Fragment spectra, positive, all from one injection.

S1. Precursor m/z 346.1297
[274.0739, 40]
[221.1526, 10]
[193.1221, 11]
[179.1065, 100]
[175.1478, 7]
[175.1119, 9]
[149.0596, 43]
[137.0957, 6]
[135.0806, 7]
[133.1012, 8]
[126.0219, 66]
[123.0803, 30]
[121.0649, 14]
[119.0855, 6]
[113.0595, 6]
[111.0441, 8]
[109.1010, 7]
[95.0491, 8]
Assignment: Ion formula probably C15H24NO6S+. RT = 3.8 min.
Annotated peaks: 274.0739 C11H16NO5S+ loss of C4H8O; 221.1526 C14H21O2+ loss of CH3NO4S; 193.1221 C12H17O2+ loss of C3H7NO4S; 179.1065 C11H15O2+ loss of C4H9NO4S; 175.1478 C13H19+ loss of C2H5NO6S; 175.1119 C12H15O+ loss of C3H9NO5S; 149.0596 C9H9O2+ loss of C6H15NO4S; 137.0957 C9H13O+; 135.0806 C9H11O+; 133.1012 C10H13+; 126.0219 C2H8NO3S+; 123.0803 C8H11O+; 121.0649 C8H9O+; 119.0855 C9H11+; 113.0595 C6H9O2+; 111.0441 C6H7O2+; 109.1010 C8H13+; 95.0491 C6H7O+

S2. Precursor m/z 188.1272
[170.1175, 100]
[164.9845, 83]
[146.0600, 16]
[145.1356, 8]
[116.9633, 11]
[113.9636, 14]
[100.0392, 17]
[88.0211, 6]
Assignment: Likely formula C9H17NO3 ([M+H]+, ion C9H18NO3+). RT = 3.8 min

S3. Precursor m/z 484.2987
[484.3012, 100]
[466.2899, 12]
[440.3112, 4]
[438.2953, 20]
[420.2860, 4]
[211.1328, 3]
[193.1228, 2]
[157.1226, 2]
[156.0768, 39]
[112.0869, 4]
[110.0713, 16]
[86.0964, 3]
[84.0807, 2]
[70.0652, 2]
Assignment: Mass differences fit H2O to 466.2899, CH2O2 to 438.2953. Formula candidates: C24H42N3O7+, score 0.71. The first would be C24H41N3O7 as [M+H]+. Assuming C24H42N3O7+: fragments: 466.2899 C24H40N3O6+, 440.3112 C23H42N3O5+, 438.2953 C23H40N3O5+, 420.2860 C23H38N3O4+, 211.1328 C12H19O3+, 193.1228 C12H17O2+, 157.1226 C9H17O2+, 156.0768 C6H10N3O2+, 112.0869 C5H10N3+, 110.0713 C5H8N3+, 86.0964 C5H12N+, 84.0807 C5H10N+, 70.0652 C4H8N+. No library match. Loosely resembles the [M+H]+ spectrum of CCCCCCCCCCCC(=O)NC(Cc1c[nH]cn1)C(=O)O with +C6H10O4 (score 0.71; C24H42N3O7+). RT = 3.9 min

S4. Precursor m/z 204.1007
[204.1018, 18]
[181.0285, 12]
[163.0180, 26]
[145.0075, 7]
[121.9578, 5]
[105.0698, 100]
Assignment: Ion formula probably C12H14NO2+. RT = 3.9 min.
Annotated peaks: 204.1018 C12H14NO2+ (precursor); 105.0698 C8H9+ loss of C4H5NO2

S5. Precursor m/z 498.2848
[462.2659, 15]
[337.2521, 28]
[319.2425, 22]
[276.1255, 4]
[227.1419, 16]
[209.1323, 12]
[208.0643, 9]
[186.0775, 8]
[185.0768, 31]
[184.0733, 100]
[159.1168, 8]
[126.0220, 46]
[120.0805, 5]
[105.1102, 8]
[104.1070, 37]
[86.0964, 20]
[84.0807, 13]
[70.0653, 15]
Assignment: Mass differences fit 2 H2O to 462.2659. Small ions: 159.1168 C12H15+, 104.1070 C5H14NO+, 86.0964 C5H12N+, 84.0807 C5H10N+, 70.0653 C4H8N+. Often a marker: 104.1070 (choline), 70.0653 (proline immonium); isomers are possible. No formula scored well. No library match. RT = 4.0 min

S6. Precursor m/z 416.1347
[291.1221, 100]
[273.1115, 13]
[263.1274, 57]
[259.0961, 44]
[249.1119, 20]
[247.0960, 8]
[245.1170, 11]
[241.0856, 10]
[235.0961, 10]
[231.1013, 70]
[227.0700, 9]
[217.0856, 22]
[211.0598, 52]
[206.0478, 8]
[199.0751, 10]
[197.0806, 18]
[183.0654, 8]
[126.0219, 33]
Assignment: Likely formula C18H25NO8S ([M+H]+, ion C18H26NO8S+). RT = 4.0 min.
Annotated peaks: 291.1221 C16H19O5+ loss of C2H7NO3S; 273.1115 C16H17O4+ loss of C2H9NO4S; 263.1274 C15H19O4+ loss of C3H7NO4S; 259.0961 C15H15O4+ loss of C3H11NO4S; 249.1119 C14H17O4+ loss of C4H9NO4S; 247.0960 C14H15O4+ loss of C4H11NO4S; 245.1170 C15H17O3+ loss of C3H9NO5S; 241.0856 C15H13O3+ loss of C3H13NO5S; 235.0961 C13H15O4+ loss of C5H11NO4S; 231.1013 C14H15O3+ loss of C4H11NO5S; 227.0700 C14H11O3+ loss of C4H15NO5S; 217.0856 C13H13O3+ loss of C5H13NO5S; 211.0598 C10H11O5+; 206.0478 C7H12NO4S+; 199.0751 C13H11O2+; 197.0806 C10H13O4+; 183.0654 C9H11O4+; 126.0219 C2H8NO3S+
Ranked candidates for C18H25NO8S [M+H]+: COC1=C(OC)C(=O)C(CC=C(C)CCC(=O)NCCS(=O)(=O)O)=C(C)C1=O (in silico) (21%); other (79%)

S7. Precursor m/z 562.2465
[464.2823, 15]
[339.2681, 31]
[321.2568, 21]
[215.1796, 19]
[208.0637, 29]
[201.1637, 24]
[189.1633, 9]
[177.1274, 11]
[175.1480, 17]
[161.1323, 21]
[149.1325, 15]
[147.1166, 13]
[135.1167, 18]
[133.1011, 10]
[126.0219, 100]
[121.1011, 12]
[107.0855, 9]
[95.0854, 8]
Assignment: Ion formula probably C26H44NO8S2+. This scan alone may not settle the call. RT = 4.0 min.
Annotated peaks: 464.2823 C26H42NO4S+ loss of H2O4S; 339.2681 C24H35O+; 321.2568 C24H33+; 215.1796 C16H23+; 208.0637 C7H14NO4S+; 201.1637 C15H21+; 189.1633 C14H21+; 177.1274 C12H17O+; 175.1480 C13H19+; 161.1323 C12H17+; 149.1325 C11H17+; 147.1166 C11H15+; 135.1167 C10H15+; 133.1011 C10H13+; 126.0219 C2H8NO3S+; 121.1011 C9H13+; 107.0855 C8H11+; 95.0854 C7H11+

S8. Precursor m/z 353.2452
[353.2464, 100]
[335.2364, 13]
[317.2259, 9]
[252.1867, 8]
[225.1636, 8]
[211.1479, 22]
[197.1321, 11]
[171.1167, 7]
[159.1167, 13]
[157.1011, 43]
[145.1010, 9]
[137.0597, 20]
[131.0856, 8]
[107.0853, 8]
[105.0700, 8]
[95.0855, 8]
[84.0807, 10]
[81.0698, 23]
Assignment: Mass differences fit H2O to 335.2364, 2 H2O to 317.2259. Small ions: 171.1167 C13H15+, 159.1167 C12H15+, 157.1011 C12H13+, 145.1010 C11H13+, 131.0856 C10H11+, 107.0853 C8H11+, 105.0700 C8H9+, 95.0855 C7H11+, 84.0807 C5H10N+, 81.0698 C6H9+. Often a marker: 84.0807 (lysine or pipecolate immonium); isomers are possible. No formula scored well. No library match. RT = 4.0 min

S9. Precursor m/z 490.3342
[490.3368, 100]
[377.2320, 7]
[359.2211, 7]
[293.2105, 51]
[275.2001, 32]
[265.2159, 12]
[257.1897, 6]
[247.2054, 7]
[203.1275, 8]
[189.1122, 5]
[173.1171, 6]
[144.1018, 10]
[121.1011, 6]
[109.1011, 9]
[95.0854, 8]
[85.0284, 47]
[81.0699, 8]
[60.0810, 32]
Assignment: Ion formula probably C25H48NO8+. RT = 4.0 min.
Annotated peaks: 490.3368 C25H48NO8+ (precursor); 377.2320 C22H33O5+ loss of C3H15NO3; 359.2211 C22H31O4+ loss of C3H17NO4; 265.2159 C17H29O2+; 257.1897 C18H25O+; 247.2054 C17H27O+; 203.1275 C10H19O4+; 189.1122 C9H17O4+; 173.1171 C9H17O3+; 144.1018 C7H14NO2+; 121.1011 C9H13+; 109.1011 C8H13+; 95.0854 C7H11+; 85.0284 C4H5O2+; 81.0699 C6H9+; 60.0810 C3H10N+

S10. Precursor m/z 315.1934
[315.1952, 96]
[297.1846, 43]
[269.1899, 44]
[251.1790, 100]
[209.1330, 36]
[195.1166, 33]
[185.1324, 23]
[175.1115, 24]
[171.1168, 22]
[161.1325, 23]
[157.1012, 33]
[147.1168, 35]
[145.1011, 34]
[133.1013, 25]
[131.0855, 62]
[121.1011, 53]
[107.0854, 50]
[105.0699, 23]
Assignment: Mass differences fit H2O to 297.1846, CH2O2 to 269.1899, CH2O2 + H2O to 251.1790. Small ions: 161.1325 C12H17+, 147.1168 C11H15+, 145.1011 C11H13+, 133.1013 C10H13+, 131.0855 C10H11+, 121.1011 C9H13+, 107.0854 C8H11+, 105.0699 C8H9+. No formula scored well. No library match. RT = 4.1 min

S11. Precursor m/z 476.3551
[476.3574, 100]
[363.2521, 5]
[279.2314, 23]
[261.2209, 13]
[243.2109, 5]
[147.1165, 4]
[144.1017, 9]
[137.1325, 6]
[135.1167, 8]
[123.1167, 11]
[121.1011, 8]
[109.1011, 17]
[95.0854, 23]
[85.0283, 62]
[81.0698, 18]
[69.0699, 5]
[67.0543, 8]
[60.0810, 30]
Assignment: Tentatively the lipid CAR 18:0;O3 (C25H49NO7, [M+H]+). RT = 4.1 min.
Annotated peaks: 476.3574 C25H50NO7+ (precursor); 363.2521 C22H35O4+ loss of C3H15NO3; 261.2209 C18H29O+; 243.2109 C18H27+; 147.1165 C11H15+; 144.1017 C7H14NO2+; 137.1325 C10H17+; 135.1167 C10H15+; 123.1167 C9H15+; 121.1011 C9H13+; 109.1011 C8H13+; 95.0854 C7H11+; 85.0283 C4H5O2+; 81.0698 C6H9+; 69.0699 C5H9+; 67.0543 C5H7+; 60.0810 C3H10N+

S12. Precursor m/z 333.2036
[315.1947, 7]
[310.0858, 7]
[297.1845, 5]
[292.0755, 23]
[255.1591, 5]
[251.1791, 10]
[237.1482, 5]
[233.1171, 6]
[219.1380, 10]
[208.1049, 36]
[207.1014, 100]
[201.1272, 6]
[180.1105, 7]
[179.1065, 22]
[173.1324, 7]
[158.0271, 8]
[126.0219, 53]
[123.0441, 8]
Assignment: Ion formula probably C20H29O4+. This spectrum alone may not be enough to confirm it. RT = 4.1 min.
Annotated peaks: 315.1947 C20H27O3+ loss of H2O; 297.1845 C20H25O2+ loss of 2 H2O; 255.1591 C14H23O4+ loss of C6H6; 251.1791 C19H23+ loss of CH6O4; 237.1482 C14H21O3+ loss of C6H8O; 233.1171 C14H17O3+ loss of C6H12O; 219.1380 C14H19O2+ loss of C6H10O2; 207.1014 C12H15O3+ loss of C8H14O; 201.1272 C14H17O+ loss of C6H12O3; 179.1065 C11H15O2+ loss of C9H14O2; 173.1324 C13H17+ loss of C7H12O4; 123.0441 C7H7O2+

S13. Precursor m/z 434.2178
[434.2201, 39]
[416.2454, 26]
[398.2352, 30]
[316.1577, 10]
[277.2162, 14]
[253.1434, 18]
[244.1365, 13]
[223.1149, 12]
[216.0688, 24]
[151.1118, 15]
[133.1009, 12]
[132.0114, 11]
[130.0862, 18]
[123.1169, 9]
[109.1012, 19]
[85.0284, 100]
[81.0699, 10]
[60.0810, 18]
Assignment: Small ions: 151.1118 C10H15O+, 133.1009 C10H13+, 130.0862 C6H12NO2+, 123.1169 C9H15+, 109.1012 C8H13+, 85.0284 C4H5O2+, 81.0699 C6H9+, 60.0810 C3H10N+. Often a marker: 85.0284 (the acylcarnitine marker); isomers are possible. No formula scored well. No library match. RT = 4.1 min

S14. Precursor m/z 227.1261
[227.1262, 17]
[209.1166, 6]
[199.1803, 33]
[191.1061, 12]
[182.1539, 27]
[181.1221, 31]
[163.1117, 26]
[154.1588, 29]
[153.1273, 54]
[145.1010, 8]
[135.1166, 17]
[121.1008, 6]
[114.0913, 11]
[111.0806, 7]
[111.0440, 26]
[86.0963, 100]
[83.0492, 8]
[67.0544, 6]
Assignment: Mass differences fit 2 H2O to 191.1061, CH2O2 to 181.1221, CH2O2 + H2O to 163.1117, C2H2O3 to 153.1273. Small ions: 163.1117 C11H15O+, 153.1273 C10H17O+, 135.1166 C10H15+, 121.1008 C9H13+, 111.0806 C7H11O+, 111.0440 C6H7O2+, 86.0963 C5H12N+, 83.0492 C5H7O+, 67.0544 C5H7+. Often a marker: 86.0963 (leucine or isoleucine immonium); isomers are possible. No formula scored well. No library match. RT = 4.1 min

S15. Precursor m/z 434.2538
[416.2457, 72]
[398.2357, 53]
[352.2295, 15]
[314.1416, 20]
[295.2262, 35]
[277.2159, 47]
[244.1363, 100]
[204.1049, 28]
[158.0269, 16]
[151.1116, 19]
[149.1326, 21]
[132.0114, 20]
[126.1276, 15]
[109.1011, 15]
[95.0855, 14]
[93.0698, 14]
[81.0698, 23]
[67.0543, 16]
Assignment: Likely formula C21H39NO6S ([M+H]+, ion C21H40NO6S+). RT = 4.1 min.
Annotated peaks: 416.2457 C21H38NO5S+ loss of H2O; 398.2357 C21H36NO4S+ loss of 2 H2O; 352.2295 C20H34NO2S+ loss of CH6O4; 295.2262 C18H31O3+ loss of C3H9NO3S; 277.2159 C18H29O2+ loss of C3H11NO4S; 244.1363 C12H22NO2S+ loss of C9H18O4; 204.1049 C9H18NO2S+; 158.0269 C6H8NO2S+; 151.1116 C10H15O+; 149.1326 C11H17+; 132.0114 C4H6NO2S+; 126.1276 C8H16N+; 109.1011 C8H13+; 95.0855 C7H11+; 93.0698 C7H9+; 81.0698 C6H9+; 67.0543 C5H7+

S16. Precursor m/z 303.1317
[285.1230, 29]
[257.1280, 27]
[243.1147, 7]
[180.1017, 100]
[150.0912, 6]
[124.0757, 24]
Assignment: Likely formula C16H18N2O4 ([M+H]+, ion C16H19N2O4+). RT = 4.2 min.
Annotated peaks: 285.1230 C16H17N2O3+ loss of H2O; 257.1280 C15H17N2O2+ loss of CH2O2; 180.1017 C10H14NO2+ loss of C6H5NO2; 150.0912 C9H12NO+ loss of C7H7NO3; 124.0757 C7H10NO+ loss of C9H9NO3

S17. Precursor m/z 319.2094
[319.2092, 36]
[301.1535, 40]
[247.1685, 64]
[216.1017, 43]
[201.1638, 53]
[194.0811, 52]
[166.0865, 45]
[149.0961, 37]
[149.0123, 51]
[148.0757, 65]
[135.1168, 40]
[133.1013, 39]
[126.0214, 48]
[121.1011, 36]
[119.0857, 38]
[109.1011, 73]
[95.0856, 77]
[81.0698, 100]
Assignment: Small ions: 166.0865 C9H12NO2+, 149.0961 C10H13O+, 135.1168 C10H15+, 133.1013 C10H13+, 121.1011 C9H13+, 119.0857 C9H11+, 109.1011 C8H13+, 95.0856 C7H11+, 81.0698 C6H9+. No formula scored well. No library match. RT = 4.2 min

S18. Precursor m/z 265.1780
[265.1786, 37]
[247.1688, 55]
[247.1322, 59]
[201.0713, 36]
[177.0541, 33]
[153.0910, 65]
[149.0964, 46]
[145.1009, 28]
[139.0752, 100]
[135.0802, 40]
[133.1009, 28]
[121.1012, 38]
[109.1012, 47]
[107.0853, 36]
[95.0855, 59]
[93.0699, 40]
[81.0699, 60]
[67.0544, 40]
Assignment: Mass differences fit H2O to 247.1688. Small ions: 145.1009 C11H13+, 135.0802 C9H11O+, 133.1009 C10H13+, 121.1012 C9H13+, 109.1012 C8H13+, 107.0853 C8H11+, 95.0855 C7H11+, 93.0699 C7H9+, 81.0699 C6H9+, 67.0544 C5H7+. No formula scored well. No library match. RT = 4.2 min

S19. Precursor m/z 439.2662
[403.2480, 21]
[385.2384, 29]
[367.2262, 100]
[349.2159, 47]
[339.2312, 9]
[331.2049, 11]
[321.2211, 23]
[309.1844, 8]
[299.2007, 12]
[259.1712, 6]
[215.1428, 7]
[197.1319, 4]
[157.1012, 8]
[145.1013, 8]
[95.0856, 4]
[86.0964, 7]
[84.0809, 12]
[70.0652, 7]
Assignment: Mass differences fit 2 H2O to 403.2480. Small ions: 157.1012 C12H13+, 145.1013 C11H13+, 86.0964 C5H12N+, 84.0809 C5H10N+, 70.0652 C4H8N+. No formula scored well. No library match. RT = 4.2 min

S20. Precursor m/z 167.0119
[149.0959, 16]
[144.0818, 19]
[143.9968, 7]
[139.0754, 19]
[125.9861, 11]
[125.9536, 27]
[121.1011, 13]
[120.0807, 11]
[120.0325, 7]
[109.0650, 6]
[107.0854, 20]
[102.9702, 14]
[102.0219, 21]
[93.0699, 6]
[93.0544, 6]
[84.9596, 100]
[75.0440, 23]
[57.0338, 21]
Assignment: Reads as calcium adduct ion (CaC5H7N2O2+). This scan alone may not settle the call. RT = 4.4 min

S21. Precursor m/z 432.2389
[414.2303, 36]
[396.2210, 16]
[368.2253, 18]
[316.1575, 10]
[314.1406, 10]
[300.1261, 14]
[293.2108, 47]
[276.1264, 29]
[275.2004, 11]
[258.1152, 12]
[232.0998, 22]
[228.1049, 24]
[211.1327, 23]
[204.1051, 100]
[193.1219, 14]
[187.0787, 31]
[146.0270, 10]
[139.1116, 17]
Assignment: Likely formula C21H37NO6S ([M+H]+, ion C21H38NO6S+). RT = 4.4 min.
Annotated peaks: 414.2303 C21H36NO5S+ loss of H2O; 396.2210 C21H34NO4S+ loss of 2 H2O; 368.2253 C20H34NO3S+ loss of CH2O2 + H2O; 316.1575 C15H26NO4S+ loss of C6H12O2; 314.1406 C15H24NO4S+ loss of C6H14O2; 300.1261 C14H22NO4S+ loss of C7H16O2; 293.2108 C18H29O3+ loss of C3H9NO3S; 276.1264 C12H22NO4S+ loss of C9H16O2; 275.2004 C18H27O2+ loss of C3H11NO4S; 258.1152 C12H20NO3S+ loss of C9H18O3; 232.0998 C10H18NO3S+; 228.1049 C11H18NO2S+; 211.1327 C12H19O3+; 204.1051 C9H18NO2S+; 193.1219 C12H17O2+; 187.0787 C9H15O2S+; 146.0270 C5H8NO2S+; 139.1116 C9H15O+

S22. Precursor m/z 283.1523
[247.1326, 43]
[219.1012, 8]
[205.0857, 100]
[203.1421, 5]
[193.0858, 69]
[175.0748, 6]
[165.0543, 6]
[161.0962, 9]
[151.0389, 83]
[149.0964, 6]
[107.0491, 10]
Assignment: Likely formula C15H22O5 ([M+H]+, ion C15H23O5+). RT = 4.5 min.
Annotated peaks: 247.1326 C15H19O3+ loss of 2 H2O; 219.1012 C13H15O3+ loss of C2H8O2; 205.0857 C12H13O3+ loss of C3H10O2; 203.1421 C14H19O+ loss of CH4O4; 193.0858 C11H13O3+ loss of C4H10O2; 165.0543 C9H9O3+ loss of C6H14O2; 161.0962 C11H13O+ loss of C4H10O4; 151.0389 C8H7O3+ loss of C7H16O2; 149.0964 C10H13O+ loss of C5H10O4; 107.0491 C7H7O+ loss of C8H16O4

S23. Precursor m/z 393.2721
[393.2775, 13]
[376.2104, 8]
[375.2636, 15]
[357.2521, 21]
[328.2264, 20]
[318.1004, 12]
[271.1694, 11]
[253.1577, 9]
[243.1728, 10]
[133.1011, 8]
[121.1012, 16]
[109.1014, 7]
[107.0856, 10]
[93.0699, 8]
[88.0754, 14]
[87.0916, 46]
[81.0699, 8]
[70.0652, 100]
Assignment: Likely formula C22H36N2O4 ([M+H]+, ion C22H37N2O4+). RT = 4.5 min.
Annotated peaks: 393.2775 C22H37N2O4+ (precursor); 375.2636 C22H35N2O3+ loss of H2O; 357.2521 C22H33N2O2+ loss of 2 H2O; 328.2264 C21H30NO2+ loss of CH7NO2; 133.1011 C10H13+; 121.1012 C9H13+; 109.1014 C8H13+; 107.0856 C8H11+; 93.0699 C7H9+; 88.0754 C4H10NO+; 87.0916 C4H11N2+; 81.0699 C6H9+; 70.0652 C4H8N+

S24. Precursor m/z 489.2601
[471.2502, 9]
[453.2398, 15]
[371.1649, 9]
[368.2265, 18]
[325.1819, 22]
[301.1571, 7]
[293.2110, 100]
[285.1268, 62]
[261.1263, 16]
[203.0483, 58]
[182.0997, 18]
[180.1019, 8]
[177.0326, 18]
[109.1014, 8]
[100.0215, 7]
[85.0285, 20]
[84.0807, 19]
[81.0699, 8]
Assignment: Ion formula probably C23H41N2O7S+. RT = 4.6 min.
Annotated peaks: 471.2502 C23H39N2O6S+ loss of H2O; 453.2398 C23H37N2O5S+ loss of 2 H2O; 371.1649 C17H27N2O5S+ loss of C6H14O2; 368.2265 C20H34NO3S+ loss of C3H7NO4; 325.1819 C18H29O3S+ loss of C5H12N2O4; 301.1571 C14H25N2O3S+ loss of C9H16O4; 293.2110 C18H29O3+ loss of C5H12N2O4S; 285.1268 C13H21N2O3S+; 182.0997 C10H16NS+; 180.1019 C10H14NO2+; 109.1014 C8H13+; 100.0215 C4H6NS+; 85.0285 C4H5O2+; 84.0807 C5H10N+; 81.0699 C6H9+
Ranked candidates for C23H40N2O7S [M+H]+: CCCCCC(O)C(C=CC(=O)CCCCCCCC(=O)O)SCC(N)C(=O)NCC(=O)O (in silico) (20%); other (80%)

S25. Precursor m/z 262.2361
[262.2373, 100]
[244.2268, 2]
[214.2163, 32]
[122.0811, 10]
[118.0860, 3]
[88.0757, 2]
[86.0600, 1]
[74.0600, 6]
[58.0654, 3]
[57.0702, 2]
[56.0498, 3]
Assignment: [M+H]+ of C14H31NO3; a weak lead is N,N-bis(2-hydroxyethyl)decan-1-amine oxide, CCCCCCCCCC[N+]([O-])(CCO)CCO or something close to it. RT = 4.7 min.
Annotated peaks: 262.2373 C14H32NO3+ (precursor); 244.2268 C14H30NO2+ loss of H2O; 214.2163 C13H28NO+ loss of CH4O2; 122.0811 C4H12NO3+ loss of C10H20; 118.0860 C5H12NO2+ loss of C9H20O; 88.0757 C4H10NO+ loss of C10H22O2; 86.0600 C4H8NO+ loss of C10H24O2; 74.0600 C3H8NO+ loss of C11H24O2; 58.0654 C3H8N+; 57.0702 C4H9+; 56.0498 C3H6N+
Ranked candidates for C14H31NO3 [M+H]+: N,N-bis(2-hydroxyethyl)decan-1-amine oxide, CCCCCCCCCC[N+]([O-])(CCO)CCO (64%); other (36%)

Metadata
Organism: Nasua nasua
Instrument: Q Exactive
Study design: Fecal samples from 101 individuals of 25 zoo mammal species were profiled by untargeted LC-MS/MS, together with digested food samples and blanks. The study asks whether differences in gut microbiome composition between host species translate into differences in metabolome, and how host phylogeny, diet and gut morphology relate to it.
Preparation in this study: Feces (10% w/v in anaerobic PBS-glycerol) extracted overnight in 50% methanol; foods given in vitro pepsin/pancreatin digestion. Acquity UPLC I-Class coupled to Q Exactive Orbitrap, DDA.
Material: feces
Method: LC-MS/MS, Q Exactive, DDA
Extract: 50% methanol
Data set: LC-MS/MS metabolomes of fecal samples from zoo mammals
Tags: Feces
MassIVE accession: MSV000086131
